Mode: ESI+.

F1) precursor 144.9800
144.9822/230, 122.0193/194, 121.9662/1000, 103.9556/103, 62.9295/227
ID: Likely inorganic or metal-containing ion. Confidence 0.80. Elutes at 5.3 min.

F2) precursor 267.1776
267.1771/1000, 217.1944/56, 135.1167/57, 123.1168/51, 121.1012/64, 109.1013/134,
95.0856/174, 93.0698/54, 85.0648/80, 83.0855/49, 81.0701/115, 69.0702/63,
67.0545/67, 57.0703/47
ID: Low-mass fragments fit 135.1167 C10H15+, 123.1168 C9H15+, 121.1012 C9H13+, 109.1013 C8H13+, 95.0856 C7H11+, 93.0698 C7H9+, 85.0648 C5H9O+, 83.0855 C6H11+, 81.0701 C6H9+, 69.0702 C5H9+, 67.0545 C5H7+, 57.0703 C4H9+. Tentative formulas, best first: C16H27OS+, score 0.48. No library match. Elutes at 5.4 min.

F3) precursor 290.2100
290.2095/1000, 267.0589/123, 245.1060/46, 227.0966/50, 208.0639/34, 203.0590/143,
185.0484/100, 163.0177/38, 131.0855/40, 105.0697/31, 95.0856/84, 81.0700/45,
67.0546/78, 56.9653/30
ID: Tentative composition C16H29NNaO2+. This ion alone may not settle the call. Elutes at 5.4 min.

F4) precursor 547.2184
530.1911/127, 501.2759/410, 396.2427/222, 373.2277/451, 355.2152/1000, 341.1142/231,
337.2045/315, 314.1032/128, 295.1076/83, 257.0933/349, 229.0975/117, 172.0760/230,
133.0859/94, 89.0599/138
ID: Neutral losses: NH3 to 530.1911. Low-mass fragments fit 133.0859 C6H13O3+, 89.0599 C4H9O2+. No confident formula. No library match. Elutes at 5.4 min.

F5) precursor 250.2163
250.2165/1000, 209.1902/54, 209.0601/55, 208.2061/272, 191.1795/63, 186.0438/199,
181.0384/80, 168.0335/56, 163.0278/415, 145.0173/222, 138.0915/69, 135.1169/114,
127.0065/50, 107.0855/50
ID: Ion formula C16H28NO+; adduct and structure open. This ion alone may not settle the call. Elutes at 5.4 min.

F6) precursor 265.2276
265.2274/1000 C16H29N2O+ (precursor), 215.1797/18, 197.1902/24 C13H25O+ (loss of C3H4N2), 109.1012/44 C8H13+, 95.0856/89 C7H11+, 93.0699/19 C7H9+,
85.1014/38 C6H13+, 83.0856/18 C6H11+, 81.0702/52 C6H9+, 71.0859/35 C5H11+, 69.0702/31 C5H9+, 69.0451/120 C3H5N2+,
67.0546/36 C5H7+, 57.0704/48 C4H9+
ID: C16H29N2O+; most likely C16H28N2O as [M+H]+. No structure assigned. Confidence 0.84. Elutes at 5.2 min.
Ranked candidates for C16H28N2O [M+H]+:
  CCCCCCCCCCC(=O)CCn1ccnc1 (in silico): 9%
  1-imidazol-1-yltridecan-1-one, CCCCCCCCCCCCC(=O)n1ccnc1: 9%
  something else: 82%

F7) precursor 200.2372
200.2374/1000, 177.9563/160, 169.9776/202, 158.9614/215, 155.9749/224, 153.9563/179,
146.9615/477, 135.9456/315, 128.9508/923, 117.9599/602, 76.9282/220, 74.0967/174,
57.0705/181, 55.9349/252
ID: Tentative composition C13H30N+. Much of the strong signal is not assigned to this ion. Elutes at 5.3 min.

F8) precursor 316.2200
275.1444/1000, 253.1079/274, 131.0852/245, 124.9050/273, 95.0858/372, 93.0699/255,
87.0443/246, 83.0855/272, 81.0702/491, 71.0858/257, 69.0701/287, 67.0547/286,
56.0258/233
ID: Low-mass fragments fit 95.0858 C7H11+, 93.0699 C7H9+, 87.0443 C4H7O2+, 83.0855 C6H11+, 81.0702 C6H9+, 71.0858 C5H11+, 69.0701 C5H9+, 67.0547 C5H7+. No confident formula. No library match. Elutes at 5.4 min.

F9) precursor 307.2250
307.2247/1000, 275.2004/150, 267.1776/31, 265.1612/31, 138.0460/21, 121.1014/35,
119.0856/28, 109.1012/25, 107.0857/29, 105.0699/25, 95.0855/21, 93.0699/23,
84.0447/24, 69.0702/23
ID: Low-mass fragments fit 121.1014 C9H13+, 119.0856 C9H11+, 109.1012 C8H13+, 107.0857 C8H11+, 105.0699 C8H9+, 95.0855 C7H11+, 93.0699 C7H9+, 84.0447 C4H6NO+, 69.0702 C5H9+. Commonly read as 84.0447 (glutamate or glutamine fragment), though other structures fit. No confident formula. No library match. Elutes at 5.4 min.

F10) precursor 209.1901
209.1900/1000 C14H25O+ (precursor), 191.1794/134 C14H23+ (loss of H2O), 153.1275/262 C10H17O+ (loss of C4H8), 135.1169/308 C10H15+ (loss of C4H10O), 125.0961/243 C8H13O+ (loss of C6H12), 121.1013/133 C9H13+ (loss of C5H12O),
109.1012/168 C8H13+, 107.0856/175 C8H11+, 95.0856/267 C7H11+, 85.1013/221 C6H13+, 84.9599/575, 83.0857/201 C6H11+,
69.0703/138 C5H9+, 57.0704/153 C4H9+
ID: Ion formula C14H25O+; adduct and structure open. Confidence 0.97. Elutes at 5.3 min.
Ranked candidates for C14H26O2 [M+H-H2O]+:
  2,4,7,9-Tetramethyl-5-decyne-4,7-diol, CC(C)CC(C)(O)C#CC(C)(O)CC(C)C: 30%
  something else: 70%

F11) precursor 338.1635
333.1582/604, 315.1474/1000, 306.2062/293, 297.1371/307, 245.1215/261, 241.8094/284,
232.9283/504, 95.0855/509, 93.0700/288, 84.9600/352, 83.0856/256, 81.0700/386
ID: Tentative composition C14H28NO6S+. This spectrum alone may not be enough to confirm it. Elutes at 5.3 min.

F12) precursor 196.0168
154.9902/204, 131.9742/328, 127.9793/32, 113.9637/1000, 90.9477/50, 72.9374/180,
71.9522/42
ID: Likely inorganic or metal-containing ion. Confidence 0.80. Elutes at 5.4 min.

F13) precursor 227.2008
191.1793/579 C14H23+ (loss of 2 H2O), 186.1852/1000, 135.1171/569, 121.1012/484 C9H13+, 113.9639/465, 109.1010/501 C8H13+,
97.1012/596 C7H13+, 95.0856/851 C7H11+, 93.0701/443 C7H9+, 83.0857/672 C6H11+, 81.0701/675 C6H9+, 69.0703/877 C5H9+,
57.0704/815 C4H9+, 55.0547/429 C4H7+
ID: Ion formula C14H27O2+; adduct and structure open. Confidence 1.00. Elutes at 5.4 min.

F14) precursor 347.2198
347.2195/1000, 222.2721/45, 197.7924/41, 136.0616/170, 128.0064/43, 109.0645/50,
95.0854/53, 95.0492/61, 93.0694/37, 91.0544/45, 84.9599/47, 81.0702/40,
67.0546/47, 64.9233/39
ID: Tentative composition C19H32NaO4+. This ion alone may not settle the call. Elutes at 5.4 min.

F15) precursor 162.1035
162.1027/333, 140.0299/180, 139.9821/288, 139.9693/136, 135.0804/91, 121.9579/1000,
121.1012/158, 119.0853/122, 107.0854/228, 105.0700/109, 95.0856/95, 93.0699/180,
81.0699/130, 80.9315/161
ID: Low-mass fragments fit 135.0804 C9H11O+, 121.1012 C9H13+, 119.0853 C9H11+, 107.0854 C8H11+, 105.0700 C8H9+, 95.0856 C7H11+, 93.0699 C7H9+, 81.0699 C6H9+. No confident formula. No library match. Elutes at 5.4 min.

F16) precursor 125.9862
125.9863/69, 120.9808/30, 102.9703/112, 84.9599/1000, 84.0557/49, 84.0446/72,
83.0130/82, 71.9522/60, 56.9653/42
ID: Reads as calcium adduct ion (CaC3H4NO2+). Confidence 0.65. Elutes at 5.4 min.

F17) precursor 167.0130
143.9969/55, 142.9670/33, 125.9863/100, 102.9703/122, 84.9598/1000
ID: Likely inorganic or metal-containing ion. Confidence 0.80. Elutes at 5.3 min.

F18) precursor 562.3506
544.3403/141 C28H51NO7P+ (loss of H2O), 526.3298/30, 184.0735/1000 C5H15NO4P+, 124.9999/64 C2H6O4P+, 104.1071/927 C5H14NO+, 86.0966/192 C5H12N+,
60.0813/56 C3H10N+
ID: Likely the lipid PC 20:2 (C28H52NO8P, [M+H]+). Confidence 0.83. Elutes at 5.3 min.

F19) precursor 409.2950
345.0514/801, 327.0424/314, 309.1726/288, 168.9274/269, 133.1018/238 C10H13+, 129.0548/392 C6H9O3+,
111.0441/1000 C6H7O2+, 105.0700/304 C8H9+, 95.0857/314 C7H11+, 83.0494/481 C5H7O+, 81.0699/307 C6H9+, 81.0337/836 C5H5O+,
69.0339/949 C4H5O+, 59.0497/329 C3H7O+
ID: Tentative composition C24H41O5+. Confidence 0.85. Elutes at 5.4 min.

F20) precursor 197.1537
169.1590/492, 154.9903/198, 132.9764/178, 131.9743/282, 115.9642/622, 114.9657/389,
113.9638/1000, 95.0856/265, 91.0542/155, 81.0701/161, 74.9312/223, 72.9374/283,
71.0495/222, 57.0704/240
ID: Tentative composition C12H21O2+. Much of the strong signal is not assigned to this ion. Elutes at 5.3 min.

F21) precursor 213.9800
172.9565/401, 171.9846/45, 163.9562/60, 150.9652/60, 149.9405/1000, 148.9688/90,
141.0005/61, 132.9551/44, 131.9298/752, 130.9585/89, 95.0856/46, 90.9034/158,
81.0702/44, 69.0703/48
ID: Likely inorganic or metal-containing ion. This scan alone may not settle the call. Confidence 0.78. Elutes at 5.3 min.

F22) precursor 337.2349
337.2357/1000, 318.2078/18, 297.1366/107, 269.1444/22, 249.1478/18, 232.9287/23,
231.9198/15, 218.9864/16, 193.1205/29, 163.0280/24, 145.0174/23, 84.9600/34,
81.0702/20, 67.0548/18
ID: Tentative composition C18H34NaO4+. This scan alone may not settle the call. Elutes at 5.4 min.

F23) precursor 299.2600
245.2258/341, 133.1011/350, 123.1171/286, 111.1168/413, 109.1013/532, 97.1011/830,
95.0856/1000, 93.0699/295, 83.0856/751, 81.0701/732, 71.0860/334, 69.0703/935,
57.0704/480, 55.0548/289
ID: Low-mass fragments fit 123.1171 C9H15+, 111.1168 C8H15+, 109.1013 C8H13+, 97.1011 C7H13+, 95.0856 C7H11+, 93.0699 C7H9+, 83.0856 C6H11+, 81.0701 C6H9+, 71.0860 C5H11+, 69.0703 C5H9+, 57.0704 C4H9+, 55.0548 C4H7+. No confident formula. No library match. Elutes at 5.4 min.

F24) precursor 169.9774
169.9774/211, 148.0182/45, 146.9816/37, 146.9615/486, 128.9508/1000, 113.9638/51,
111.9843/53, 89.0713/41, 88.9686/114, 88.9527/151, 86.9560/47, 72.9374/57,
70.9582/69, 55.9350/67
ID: Likely inorganic or metal-containing ion. Confidence 0.80. Elutes at 5.3 min.

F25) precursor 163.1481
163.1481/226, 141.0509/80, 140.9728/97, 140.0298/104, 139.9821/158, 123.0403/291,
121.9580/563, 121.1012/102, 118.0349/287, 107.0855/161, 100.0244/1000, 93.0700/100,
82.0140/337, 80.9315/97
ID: Tentative composition C12H19+. May be an in-source fragment. Much of the strong signal is not assigned to this ion. Elutes at 5.5 min.

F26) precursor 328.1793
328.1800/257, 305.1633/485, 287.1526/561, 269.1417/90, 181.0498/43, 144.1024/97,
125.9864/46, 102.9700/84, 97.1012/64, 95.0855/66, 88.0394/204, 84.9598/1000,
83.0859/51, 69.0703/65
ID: Low-mass fragments fit 144.1024 C7H14NO2+, 97.1012 C7H13+, 95.0855 C7H11+, 88.0394 C3H6NO2+, 83.0859 C6H11+, 69.0703 C5H9+. No confident formula. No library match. Elutes at 5.4 min.

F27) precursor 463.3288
463.3243/472 C24H47O8+ (precursor), 399.0995/186, 316.2639/495, 263.2386/181, 129.0546/1000 C6H9O3+, 109.1013/253 C8H13+,
97.1016/213 C7H13+, 95.0854/472 C7H11+, 83.0493/220 C5H7O+, 81.0700/251 C6H9+, 81.0335/274 C5H5O+, 69.0701/436 C5H9+,
69.0338/568 C4H5O+, 57.0703/206 C4H9+
ID: Tentative composition C24H47O8+. This scan alone may not settle the call. Confidence 0.72. Elutes at 5.3 min.

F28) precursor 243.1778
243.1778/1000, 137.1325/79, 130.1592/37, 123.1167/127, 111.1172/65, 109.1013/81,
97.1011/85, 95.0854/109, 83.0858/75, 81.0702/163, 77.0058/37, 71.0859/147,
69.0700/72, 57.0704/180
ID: Low-mass fragments fit 137.1325 C10H17+, 123.1167 C9H15+, 111.1172 C8H15+, 109.1013 C8H13+, 97.1011 C7H13+, 95.0854 C7H11+, 83.0858 C6H11+, 81.0702 C6H9+, 71.0859 C5H11+, 69.0700 C5H9+, 57.0704 C4H9+. No confident formula. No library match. Elutes at 5.4 min.

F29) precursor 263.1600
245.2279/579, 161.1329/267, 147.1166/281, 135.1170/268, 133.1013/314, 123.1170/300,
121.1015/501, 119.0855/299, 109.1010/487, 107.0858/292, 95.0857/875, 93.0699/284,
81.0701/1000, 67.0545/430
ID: Low-mass fragments fit 161.1329 C12H17+, 135.1170 C10H15+, 123.1170 C9H15+, 109.1010 C8H13+, 95.0857 C7H11+, 93.0699 C7H9+, 81.0701 C6H9+, 67.0545 C5H7+. No confident formula. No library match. Elutes at 5.3 min.

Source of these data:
Species: Mus musculus
MS platform: Q Exactive
Study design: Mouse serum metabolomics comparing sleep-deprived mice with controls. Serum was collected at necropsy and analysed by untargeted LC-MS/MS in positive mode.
Run details: method: C18 reverse phase, positive mode, Q Exactive; extract: methanol-water (4:1); treatment: sleep deprivation; strain: C57BL/6N; material: serum
Data set: ONR Primary - plasma
